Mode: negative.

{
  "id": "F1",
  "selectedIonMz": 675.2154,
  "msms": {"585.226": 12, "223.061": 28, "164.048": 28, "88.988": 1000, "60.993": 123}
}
Ion formula probably C29H39O18-. Estimated probability 0.52. Energy setting: 27.5.
Peak assignments: m/z 60.993 CHO3-; m/z 88.988 C2HO4-

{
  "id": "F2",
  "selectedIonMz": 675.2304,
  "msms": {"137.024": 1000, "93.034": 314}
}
Ion formula C33H39O15-; adduct and structure open. Estimated probability 0.93. Energy setting: 27.5.
Peak assignments: m/z 93.034 C6H5O-; m/z 137.024 C7H5O3-

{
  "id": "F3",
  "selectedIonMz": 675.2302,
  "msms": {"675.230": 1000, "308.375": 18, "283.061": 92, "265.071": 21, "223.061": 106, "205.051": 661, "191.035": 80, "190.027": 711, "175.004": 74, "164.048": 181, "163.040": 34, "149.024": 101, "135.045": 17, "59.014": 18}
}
Formula candidates: C33H39O15-, score 0.90. If right, neutral C33H40O15, [M-H]-. Assuming C33H39O15-: fragment formulas: 283.061 C16H11O5-, 223.061 C11H11O5-, 205.051 C11H9O4-, 191.035 C10H7O4-, 163.040 C9H7O3-, 149.024 C8H5O3-. Energy setting: 27.5.

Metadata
Species named by the depositors: Coptis chinensis
MS platform: Q Exactive
Study: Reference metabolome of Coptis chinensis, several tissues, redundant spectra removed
